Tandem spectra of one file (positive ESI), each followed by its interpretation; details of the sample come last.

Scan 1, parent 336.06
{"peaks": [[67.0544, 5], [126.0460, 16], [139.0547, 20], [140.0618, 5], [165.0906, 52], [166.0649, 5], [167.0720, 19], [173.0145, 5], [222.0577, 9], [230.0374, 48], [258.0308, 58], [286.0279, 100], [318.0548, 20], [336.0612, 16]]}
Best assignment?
Likely calcium adduct ion: CaC17H16N2OS+. RT = 3.9 min

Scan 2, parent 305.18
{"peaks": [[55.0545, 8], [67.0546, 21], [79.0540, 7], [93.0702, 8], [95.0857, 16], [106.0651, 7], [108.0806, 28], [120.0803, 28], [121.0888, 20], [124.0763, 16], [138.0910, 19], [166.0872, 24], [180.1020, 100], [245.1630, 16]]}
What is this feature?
By mass alone: 138.0910 C8H12NO+, 120.0803 C8H10N+, 108.0806 C7H10N+, 106.0651 C7H8N+, 95.0857 C7H11+, 93.0702 C7H9+, 79.0540 C6H7+, 67.0546 C5H7+, 55.0545 C4H7+. Often a marker: 120.0803 (phenylalanine immonium); isomers are possible. RT = 3.9 min

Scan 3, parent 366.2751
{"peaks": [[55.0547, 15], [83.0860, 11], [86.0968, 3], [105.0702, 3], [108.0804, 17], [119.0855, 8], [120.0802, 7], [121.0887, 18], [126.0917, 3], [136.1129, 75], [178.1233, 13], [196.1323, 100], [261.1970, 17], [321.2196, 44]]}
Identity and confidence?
By mass alone: 119.0855 C9H11+, 108.0804 C7H10N+, 83.0860 C6H11+, 55.0547 C4H7+. RT = 3.9 min

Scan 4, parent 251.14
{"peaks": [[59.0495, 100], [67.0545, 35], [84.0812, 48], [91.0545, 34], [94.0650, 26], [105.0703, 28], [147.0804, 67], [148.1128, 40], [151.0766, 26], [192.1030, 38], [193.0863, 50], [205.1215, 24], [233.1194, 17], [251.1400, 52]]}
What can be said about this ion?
By mass alone: 105.0703 C8H9+, 94.0650 C6H8N+, 91.0545 C7H7+, 84.0812 C5H10N+, 67.0545 C5H7+, 59.0495 C3H7O+. Often a marker: 91.0545 (benzyl or tropylium), 84.0812 (lysine or pipecolate immonium); isomers are possible. RT = 4.1 min

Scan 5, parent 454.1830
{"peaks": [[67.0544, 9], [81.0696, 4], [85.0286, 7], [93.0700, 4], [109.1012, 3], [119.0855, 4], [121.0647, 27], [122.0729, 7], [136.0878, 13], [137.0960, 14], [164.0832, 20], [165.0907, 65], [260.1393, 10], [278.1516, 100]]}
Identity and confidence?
By mass alone: 137.0960 C9H13O+, 121.0647 C8H9O+, 85.0286 C4H5O2+, 67.0544 C5H7+. RT = 4.1 min

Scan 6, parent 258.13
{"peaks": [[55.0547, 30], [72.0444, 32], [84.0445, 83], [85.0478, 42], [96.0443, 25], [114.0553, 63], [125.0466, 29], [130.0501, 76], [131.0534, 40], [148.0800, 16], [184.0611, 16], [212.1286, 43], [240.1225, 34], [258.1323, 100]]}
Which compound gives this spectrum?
By mass alone: 72.0444 C3H6NO+, 55.0547 C4H7+. RT = 4.2 min

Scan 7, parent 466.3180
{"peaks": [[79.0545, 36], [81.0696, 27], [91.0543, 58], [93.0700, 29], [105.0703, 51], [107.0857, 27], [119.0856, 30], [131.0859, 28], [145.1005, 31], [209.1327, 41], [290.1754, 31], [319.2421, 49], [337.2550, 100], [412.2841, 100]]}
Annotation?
By mass alone: 131.0859 C10H11+, 119.0856 C9H11+, 107.0857 C8H11+, 105.0703 C8H9+, 93.0700 C7H9+, 91.0543 C7H7+, 81.0696 C6H9+, 79.0545 C6H7+. Often a marker: 91.0543 (benzyl or tropylium); isomers are possible. RT = 4.3 min

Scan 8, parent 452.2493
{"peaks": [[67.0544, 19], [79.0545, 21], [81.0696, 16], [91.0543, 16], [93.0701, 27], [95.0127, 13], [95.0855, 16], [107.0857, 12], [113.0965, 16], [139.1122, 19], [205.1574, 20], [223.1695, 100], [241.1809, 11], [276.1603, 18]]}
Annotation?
By mass alone: 139.1122 C9H15O+, 113.0965 C7H13O+, 107.0857 C8H11+, 95.0855 C7H11+, 95.0127 C5H3O2+, 93.0701 C7H9+, 91.0543 C7H7+, 81.0696 C6H9+, 79.0545 C6H7+, 67.0544 C5H7+. Often a marker: 91.0543 (benzyl or tropylium); isomers are possible. RT = 4.4 min

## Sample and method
Organism: Homo sapiens
Mass spectrometer: Q Exactive
Study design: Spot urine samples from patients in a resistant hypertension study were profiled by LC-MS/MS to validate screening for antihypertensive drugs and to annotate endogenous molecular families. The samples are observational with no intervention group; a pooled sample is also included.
Clinical group: resistant hypertension patients
Material: urine
Smoking: NonSmoker
Method: pHILIC, Q Exactive, positive mode MS/MS
Extract: chloroform/methanol/water (1:3:1)
Title: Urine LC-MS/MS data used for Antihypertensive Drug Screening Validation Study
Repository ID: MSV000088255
